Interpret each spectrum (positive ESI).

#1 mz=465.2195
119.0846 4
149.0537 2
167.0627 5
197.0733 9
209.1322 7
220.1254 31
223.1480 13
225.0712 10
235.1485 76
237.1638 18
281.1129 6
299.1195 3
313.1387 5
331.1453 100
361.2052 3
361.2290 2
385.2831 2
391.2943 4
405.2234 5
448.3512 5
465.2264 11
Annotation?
Formula candidates: C27H33N2O3S+ 0.46. Retention 2.4 min.

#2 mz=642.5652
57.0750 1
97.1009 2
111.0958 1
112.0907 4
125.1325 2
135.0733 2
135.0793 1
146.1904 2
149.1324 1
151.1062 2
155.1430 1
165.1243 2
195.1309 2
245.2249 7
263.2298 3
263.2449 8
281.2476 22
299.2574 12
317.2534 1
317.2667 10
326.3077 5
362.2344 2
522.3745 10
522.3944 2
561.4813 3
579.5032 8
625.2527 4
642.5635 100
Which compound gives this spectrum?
Ion formula probably C38H76NO6+. Retention 2.9 min.

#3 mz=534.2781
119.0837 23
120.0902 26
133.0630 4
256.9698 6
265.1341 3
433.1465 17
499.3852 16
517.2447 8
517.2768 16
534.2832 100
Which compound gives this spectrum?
Formula candidates: C23H46NNaO9P+ 0.14. Retention 3.1 min.

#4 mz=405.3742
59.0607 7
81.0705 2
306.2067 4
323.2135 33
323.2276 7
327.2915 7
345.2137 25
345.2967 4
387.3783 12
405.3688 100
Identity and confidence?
Fragments with one fitting formula: 81.0705 C6H9+, 59.0607 C2H7N2+. Retention 3.3 min.

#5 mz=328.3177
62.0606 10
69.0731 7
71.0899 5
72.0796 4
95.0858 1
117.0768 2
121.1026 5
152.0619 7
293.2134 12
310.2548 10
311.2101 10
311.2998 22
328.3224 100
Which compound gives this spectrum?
Ion formula C20H42NO2+; adduct and structure open. This scan alone may not settle the call. Retention 3.4 min.

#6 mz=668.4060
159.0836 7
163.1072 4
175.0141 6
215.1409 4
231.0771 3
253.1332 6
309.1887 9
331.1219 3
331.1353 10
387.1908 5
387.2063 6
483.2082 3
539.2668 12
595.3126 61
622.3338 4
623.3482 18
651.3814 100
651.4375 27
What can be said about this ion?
Mass differences fit NH3 to 651.3814, C2H7N to 623.3482. Retention 5.5 min.

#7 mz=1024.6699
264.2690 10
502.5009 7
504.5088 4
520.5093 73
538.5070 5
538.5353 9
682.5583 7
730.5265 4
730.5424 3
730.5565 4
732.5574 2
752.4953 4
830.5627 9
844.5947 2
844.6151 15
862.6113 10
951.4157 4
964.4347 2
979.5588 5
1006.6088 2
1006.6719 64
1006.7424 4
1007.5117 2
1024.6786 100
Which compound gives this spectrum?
Ion formula C52H98NO18+; adduct and structure open. Class: Sphingolipids. Estimated probability 1.00. Retention 5.8 min.
Annotated peaks: 1024.6786: C52H98NO18+ (precursor) | 1006.6719: C52H96NO17+ | 844.6151: C46H86NO12+ | 830.5627: C44H80NO13+ | 730.5424: C40H76NO10+ | 682.5583: C40H76NO7+ | 502.5009: C34H64NO+ | 264.2690: C18H34N+

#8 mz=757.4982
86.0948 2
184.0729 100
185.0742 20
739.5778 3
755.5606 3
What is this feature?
Formula candidates: C41H74O10P+ 0.09. Retention 6.4 min.

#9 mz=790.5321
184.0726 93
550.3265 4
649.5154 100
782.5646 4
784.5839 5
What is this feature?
Ion formula probably C45H77NO8P+. Retention 6.5 min.

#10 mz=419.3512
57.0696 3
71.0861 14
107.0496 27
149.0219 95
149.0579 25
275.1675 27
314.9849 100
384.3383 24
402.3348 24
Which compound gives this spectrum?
Ion formula probably C27H47O3+. May be an in-source fragment. Retention 8.3 min.

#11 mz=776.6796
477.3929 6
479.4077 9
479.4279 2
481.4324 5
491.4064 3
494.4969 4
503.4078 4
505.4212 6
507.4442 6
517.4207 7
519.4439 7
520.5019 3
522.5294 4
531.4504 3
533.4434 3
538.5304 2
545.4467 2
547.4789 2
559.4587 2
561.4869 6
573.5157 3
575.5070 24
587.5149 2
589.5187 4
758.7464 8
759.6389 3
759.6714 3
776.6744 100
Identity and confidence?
C48H90NO6+; most likely C48H86O6 as [M+NH4]+. No structure assigned. Class: Glycerolipids. This scan alone may not settle the call. Estimated probability 0.84. Retention 9.6 min.
Annotated peaks: 776.6744: C48H90NO6+ (precursor) | 759.6714: C48H89NO5+• | 589.5187: C38H69O4+ | 575.5070: C37H67O4+ | 573.5157: C37H67NO3+• | 561.4869: C36H65O4+ | 533.4434: C33H59NO4+• | 519.4439: C33H59O4+ | 507.4442: C32H59O4+ | 503.4078: C32H55O4+ | 494.4969: C32H64NO2+ | 479.4077: C30H55O4+ | 477.3929: C30H53O4+

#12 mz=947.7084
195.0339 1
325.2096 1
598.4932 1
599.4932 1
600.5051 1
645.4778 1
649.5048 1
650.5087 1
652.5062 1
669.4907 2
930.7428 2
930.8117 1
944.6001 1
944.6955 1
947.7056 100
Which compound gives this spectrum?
Ion formula C61H96NaO6+; adduct and structure open. This ion alone may not settle the call. Retention 9.9 min.

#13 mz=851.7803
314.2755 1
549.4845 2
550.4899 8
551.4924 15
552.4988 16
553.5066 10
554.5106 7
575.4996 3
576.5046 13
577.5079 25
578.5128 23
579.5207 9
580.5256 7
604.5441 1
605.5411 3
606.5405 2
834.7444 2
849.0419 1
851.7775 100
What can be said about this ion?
Ion formula probably C52H103N2O6+. This ion alone may not settle the call. Estimated probability 0.68. Retention 10.4 min.
Annotated peaks: 851.7775: C52H103N2O6+ (precursor) | 605.5411: C38H71NO4+• | 578.5128: C36H68NO4+ | 577.5079: C36H67NO4+• | 575.4996: C32H67N2O6+ | 552.4988: C34H66NO4+ | 549.4845: C30H65N2O6+

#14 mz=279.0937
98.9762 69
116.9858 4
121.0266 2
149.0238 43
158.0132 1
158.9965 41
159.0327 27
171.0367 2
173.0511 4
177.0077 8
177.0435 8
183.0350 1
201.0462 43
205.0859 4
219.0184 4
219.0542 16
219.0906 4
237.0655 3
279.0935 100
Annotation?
Ion formula C18H16OP+; adduct and structure open. Some main peaks are unassigned, so the spectrum may be mixed. Retention 11.1 min.

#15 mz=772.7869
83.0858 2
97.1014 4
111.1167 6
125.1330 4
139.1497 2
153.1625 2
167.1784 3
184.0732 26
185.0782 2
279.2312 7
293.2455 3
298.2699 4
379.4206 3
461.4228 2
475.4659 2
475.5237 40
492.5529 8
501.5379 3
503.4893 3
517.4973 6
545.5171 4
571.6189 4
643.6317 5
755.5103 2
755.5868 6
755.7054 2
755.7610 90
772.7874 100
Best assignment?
Mass differences fit NH3 to 755.7610. Fragments with one fitting formula: 111.1167 C8H15+. Retention 11.9 min.

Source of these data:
Sample origin: Homo sapiens
Treatment: before aromatase inhibitor therapy
Material: serum
Clinical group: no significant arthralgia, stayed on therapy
Time: baseline
Method: positive mode
Title: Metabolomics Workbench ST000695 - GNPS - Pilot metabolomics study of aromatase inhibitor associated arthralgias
